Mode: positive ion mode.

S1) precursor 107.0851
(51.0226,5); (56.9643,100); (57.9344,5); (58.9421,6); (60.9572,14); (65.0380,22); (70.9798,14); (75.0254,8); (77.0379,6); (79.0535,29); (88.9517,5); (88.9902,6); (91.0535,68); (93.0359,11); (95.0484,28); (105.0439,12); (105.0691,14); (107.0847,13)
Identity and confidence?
Ion formula C8H11+; adduct and structure open. This scan alone may not settle the call. Some main peaks are unassigned, so the spectrum may be mixed. Elutes at 537 s.

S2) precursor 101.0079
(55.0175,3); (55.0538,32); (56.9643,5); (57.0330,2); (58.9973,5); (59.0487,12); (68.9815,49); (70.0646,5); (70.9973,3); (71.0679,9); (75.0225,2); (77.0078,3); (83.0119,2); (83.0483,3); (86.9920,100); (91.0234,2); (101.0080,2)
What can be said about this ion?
Reads as magnesium adduct ion (MgC2H5O3+). Elutes at 536 s.

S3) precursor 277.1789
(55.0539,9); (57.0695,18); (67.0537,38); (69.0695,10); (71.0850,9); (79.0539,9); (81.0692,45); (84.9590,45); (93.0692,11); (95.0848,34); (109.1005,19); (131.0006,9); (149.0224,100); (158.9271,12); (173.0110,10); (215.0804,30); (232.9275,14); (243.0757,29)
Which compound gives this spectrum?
C17H25O3+; most likely C17H24O3 as [M+H]+. No structure assigned. Elutes at 536 s.
Peak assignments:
- 149.0224 = C8H5O3+
- 109.1005 = C8H13+
- 95.0848 = C7H11+
- 93.0692 = C7H9+
- 81.0692 = C6H9+
- 79.0539 = C6H7+
- 71.0850 = C5H11+
- 69.0695 = C5H9+
- 67.0537 = C5H7+
- 57.0695 = C4H9+
- 55.0539 = C4H7+
Ranked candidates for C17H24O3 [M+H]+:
- cyclandelate, CC1CC(OC(=O)C(O)c2ccccc2)CC(C)(C)C1, p=0.19
- CC(C)(C)OC(=O)OC1CC2CC1C1C3C=CC(C3)C21, p=0.08
- CC1(OCOC(=O)C2CC3C=CC2C3)CC2CCC1C2, p=0.05
- none of these, p=0.68

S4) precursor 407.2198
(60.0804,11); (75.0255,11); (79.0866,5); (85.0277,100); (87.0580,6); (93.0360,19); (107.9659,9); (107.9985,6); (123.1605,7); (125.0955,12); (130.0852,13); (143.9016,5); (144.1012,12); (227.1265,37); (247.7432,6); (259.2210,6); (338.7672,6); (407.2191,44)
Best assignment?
Low-mass fragments fit 144.1012 C7H14NO2+, 130.0852 C6H12NO2+, 125.0955 C8H13O+, 85.0277 C4H5O2+, 60.0804 C3H10N+. Possible markers: 85.0277 (the acylcarnitine marker). Ranked ion formulas (unconfirmed): C18H35N2O6S+ 0.31. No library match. Elutes at 538 s.

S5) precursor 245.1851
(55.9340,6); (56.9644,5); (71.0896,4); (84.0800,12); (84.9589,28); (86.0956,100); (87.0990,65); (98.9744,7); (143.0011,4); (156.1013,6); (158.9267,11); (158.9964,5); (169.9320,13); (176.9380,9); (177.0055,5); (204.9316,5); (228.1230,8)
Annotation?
Tentatively Leucylleucine, CC(C)CC(N)C(=O)NC(CC(C)C)C(=O)O or a related isomer (C12H24N2O3, [M+H]+). Some main peaks are unassigned, so the spectrum may be mixed. Elutes at 536 s.

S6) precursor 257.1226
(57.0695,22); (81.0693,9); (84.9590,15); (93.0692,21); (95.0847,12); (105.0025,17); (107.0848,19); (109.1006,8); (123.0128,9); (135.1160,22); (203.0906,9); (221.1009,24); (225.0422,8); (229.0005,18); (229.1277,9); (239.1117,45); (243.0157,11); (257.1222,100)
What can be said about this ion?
Losses from the precursor: H2O to 239.1117, CO to 229.1277, 2 H2O to 221.1009, 3 H2O to 203.0906. Ranked ion formulas (unconfirmed): C10H17N4O4+ 0.65. The first would be C10H16N4O4 as [M+H]+. Assuming C10H17N4O4+: fragment formulas: 239.1117 C10H15N4O3+, 229.1277 C9H17N4O3+, 221.1009 C10H13N4O2+, 203.0906 C10H11N4O+, 109.1006 C8H13+, 107.0848 C8H11+, 95.0847 C7H11+, 93.0692 C7H9+, 81.0693 C6H9+, 57.0695 C4H9+. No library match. Elutes at 536 s.

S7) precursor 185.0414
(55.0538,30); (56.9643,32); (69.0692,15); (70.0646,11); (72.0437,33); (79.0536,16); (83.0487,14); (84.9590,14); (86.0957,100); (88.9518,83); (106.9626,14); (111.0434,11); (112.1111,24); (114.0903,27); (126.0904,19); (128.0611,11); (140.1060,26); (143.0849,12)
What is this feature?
Low-mass fragments fit 83.0487 C5H7O+, 55.0538 C4H7+. No formula scored well. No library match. Elutes at 537 s.

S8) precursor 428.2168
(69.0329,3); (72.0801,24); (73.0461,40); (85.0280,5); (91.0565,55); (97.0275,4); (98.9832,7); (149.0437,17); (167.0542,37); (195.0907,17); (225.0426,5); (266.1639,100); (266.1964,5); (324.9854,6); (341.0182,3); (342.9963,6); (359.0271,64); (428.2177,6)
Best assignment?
Losses from the precursor: C6H10O5 to 266.1639. Low-mass fragments fit 149.0437 C5H9O5+, 85.0280 C4H5O2+, 72.0801 C4H10N+. No formula scored well. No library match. Elutes at 538 s.

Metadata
Source: Homo sapiens
Mass spectrometer: Orbitrap Fusion Lumos
Run details: extract: cold ethanol protein precipitation; method: C18 HSS T3, positive mode; material: plasma (NIST RM 8231 suite); group: suite 1 material B
Study: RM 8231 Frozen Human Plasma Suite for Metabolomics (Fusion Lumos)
